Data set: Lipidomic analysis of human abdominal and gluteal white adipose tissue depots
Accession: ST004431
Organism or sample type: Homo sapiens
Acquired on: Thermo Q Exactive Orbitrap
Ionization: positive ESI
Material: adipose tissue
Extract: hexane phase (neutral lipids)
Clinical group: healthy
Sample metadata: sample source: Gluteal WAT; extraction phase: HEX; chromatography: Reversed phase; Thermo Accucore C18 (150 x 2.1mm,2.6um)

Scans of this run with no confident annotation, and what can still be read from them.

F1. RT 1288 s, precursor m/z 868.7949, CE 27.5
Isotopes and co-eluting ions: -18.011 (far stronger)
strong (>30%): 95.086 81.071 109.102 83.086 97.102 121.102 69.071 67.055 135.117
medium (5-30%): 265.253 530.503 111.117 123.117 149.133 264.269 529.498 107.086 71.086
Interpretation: By mass alone: 111.117 C8H15+, 109.102 C8H13+, 107.086 C8H11+, 97.102 C7H13+, 95.086 C7H11+, 83.086 C6H11+, 81.071 C6H9+, 71.086 C5H11+, 69.071 C5H9+, 67.055 C5H7+.

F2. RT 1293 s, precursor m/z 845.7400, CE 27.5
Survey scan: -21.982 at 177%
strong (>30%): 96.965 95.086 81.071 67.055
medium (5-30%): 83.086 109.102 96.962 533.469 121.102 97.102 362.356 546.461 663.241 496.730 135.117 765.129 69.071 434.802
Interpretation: By mass alone: 109.102 C8H13+, 97.102 C7H13+, 95.086 C7H11+, 83.086 C6H11+, 81.071 C6H9+, 69.071 C5H9+, 67.055 C5H7+.

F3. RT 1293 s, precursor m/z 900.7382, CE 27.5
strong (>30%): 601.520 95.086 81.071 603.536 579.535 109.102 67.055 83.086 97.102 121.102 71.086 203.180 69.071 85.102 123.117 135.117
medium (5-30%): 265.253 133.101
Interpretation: By mass alone: 133.101 C10H13+, 109.102 C8H13+, 97.102 C7H13+, 95.086 C7H11+, 85.102 C6H13+, 83.086 C6H11+, 81.071 C6H9+, 71.086 C5H11+, 69.071 C5H9+, 67.055 C5H7+. The spectrum may be mixed.

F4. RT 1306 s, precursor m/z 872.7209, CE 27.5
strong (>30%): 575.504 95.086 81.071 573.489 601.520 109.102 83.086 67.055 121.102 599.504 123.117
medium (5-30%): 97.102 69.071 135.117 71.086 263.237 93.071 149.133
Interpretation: By mass alone: 109.102 C8H13+, 97.102 C7H13+, 95.086 C7H11+, 93.071 C7H9+, 83.086 C6H11+, 81.071 C6H9+, 71.086 C5H11+, 69.071 C5H9+, 67.055 C5H7+.

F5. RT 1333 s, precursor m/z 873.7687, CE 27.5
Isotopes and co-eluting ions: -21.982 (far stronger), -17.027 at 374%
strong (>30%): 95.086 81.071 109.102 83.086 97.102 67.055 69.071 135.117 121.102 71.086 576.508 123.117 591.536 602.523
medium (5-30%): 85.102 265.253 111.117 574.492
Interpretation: By mass alone: 111.117 C8H15+, 109.102 C8H13+, 97.102 C7H13+, 95.086 C7H11+, 85.102 C6H13+, 83.086 C6H11+, 81.071 C6H9+, 71.086 C5H11+, 69.071 C5H9+, 67.055 C5H7+.

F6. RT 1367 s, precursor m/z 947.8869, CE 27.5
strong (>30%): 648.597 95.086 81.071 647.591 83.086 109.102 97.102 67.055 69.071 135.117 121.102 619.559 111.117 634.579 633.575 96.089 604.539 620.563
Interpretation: Ion formula C60H116NO6+; adduct and structure open. What was isolated is the M+1 isotope of that ion.

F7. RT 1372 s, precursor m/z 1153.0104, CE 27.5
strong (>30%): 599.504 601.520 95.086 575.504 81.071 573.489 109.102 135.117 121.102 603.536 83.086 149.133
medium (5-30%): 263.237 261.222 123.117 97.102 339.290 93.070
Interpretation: Tentative composition C73H134NO8+.
Fragment ions: 81.071 = C6H9+; 83.086 = C6H11+; 93.070 = C7H9+; 95.086 = C7H11+; 97.102 = C7H13+; 109.102 = C8H13+; 261.222 = C18H29O+

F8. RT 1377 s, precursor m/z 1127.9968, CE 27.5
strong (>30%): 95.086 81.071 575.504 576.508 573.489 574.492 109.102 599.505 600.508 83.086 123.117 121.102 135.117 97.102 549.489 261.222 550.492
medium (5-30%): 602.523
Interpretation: By mass alone: 109.102 C8H13+, 97.102 C7H13+, 95.086 C7H11+, 83.086 C6H11+, 81.071 C6H9+.

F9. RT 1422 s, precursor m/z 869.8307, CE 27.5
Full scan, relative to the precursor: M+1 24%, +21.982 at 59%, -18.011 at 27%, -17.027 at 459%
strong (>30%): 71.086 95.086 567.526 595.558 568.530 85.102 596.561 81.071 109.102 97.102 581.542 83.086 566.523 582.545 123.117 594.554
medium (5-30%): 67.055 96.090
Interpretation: By mass alone: 109.102 C8H13+, 97.102 C7H13+, 95.086 C7H11+, 85.102 C6H13+, 83.086 C6H11+, 81.071 C6H9+, 71.086 C5H11+, 67.055 C5H7+.

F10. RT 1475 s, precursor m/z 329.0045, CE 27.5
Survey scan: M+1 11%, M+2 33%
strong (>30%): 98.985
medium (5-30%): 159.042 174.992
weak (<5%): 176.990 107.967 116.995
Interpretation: Tentative composition C9H19Cl3O4P+. What was isolated is the M+2 isotope of that ion.

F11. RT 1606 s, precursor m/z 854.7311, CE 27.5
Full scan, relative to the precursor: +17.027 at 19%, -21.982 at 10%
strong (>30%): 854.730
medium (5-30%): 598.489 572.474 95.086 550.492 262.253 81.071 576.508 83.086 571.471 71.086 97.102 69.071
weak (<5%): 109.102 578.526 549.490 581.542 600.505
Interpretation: Ion formula C53H98NaO6+; adduct and structure open. Class: Glycerolipids. What was isolated is the M+1 isotope of that ion.

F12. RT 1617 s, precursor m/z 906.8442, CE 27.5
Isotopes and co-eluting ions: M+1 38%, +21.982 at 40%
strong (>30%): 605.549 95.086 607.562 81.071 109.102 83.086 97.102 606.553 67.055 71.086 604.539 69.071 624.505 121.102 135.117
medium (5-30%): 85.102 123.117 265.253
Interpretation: By mass alone: 109.102 C8H13+, 97.102 C7H13+, 95.086 C7H11+, 85.102 C6H13+, 83.086 C6H11+, 81.071 C6H9+, 71.086 C5H11+, 69.071 C5H9+, 67.055 C5H7+.

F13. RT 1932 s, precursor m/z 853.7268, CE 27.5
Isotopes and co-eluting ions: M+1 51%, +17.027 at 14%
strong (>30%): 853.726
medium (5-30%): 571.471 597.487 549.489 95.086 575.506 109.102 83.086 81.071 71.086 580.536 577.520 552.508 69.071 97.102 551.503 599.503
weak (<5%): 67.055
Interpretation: Tentative composition C53H98NaO6+.
Fragment ions: 67.055 = C5H7+; 69.071 = C5H9+; 71.086 = C5H11+; 81.071 = C6H9+; 83.086 = C6H11+; 95.086 = C7H11+; 97.102 = C7H13+; 109.102 = C8H13+; 551.503 = C33H68NaO4+; 571.471 = C35H64NaO4+; 575.506 = C37H67O4+; 597.487 = C37H66NaO4+; 599.503 = C37H68NaO4+; 853.726 = C53H98NaO6+ precursor

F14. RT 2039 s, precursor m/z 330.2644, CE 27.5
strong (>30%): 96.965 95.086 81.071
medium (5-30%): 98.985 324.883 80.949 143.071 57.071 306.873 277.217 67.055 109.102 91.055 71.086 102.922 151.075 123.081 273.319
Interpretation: Ion formula C18H36NO4+; adduct and structure open. The spectrum may be mixed.

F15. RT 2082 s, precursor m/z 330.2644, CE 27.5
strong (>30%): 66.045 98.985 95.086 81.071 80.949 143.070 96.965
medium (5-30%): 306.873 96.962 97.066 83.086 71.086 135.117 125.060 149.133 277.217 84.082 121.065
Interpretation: Tentative composition C18H36NO4+. The spectrum may be mixed.
Fragment ions: 71.086 = C5H11+; 81.071 = C6H9+; 83.086 = C6H11+; 95.086 = C7H11+; 97.066 = C6H9O+; 121.065 = C8H9O+; 125.060 = C7H9O2+; 143.070 = C7H11O3+; 277.217 = C18H29O2+ (2 H2O + NH3 lost)
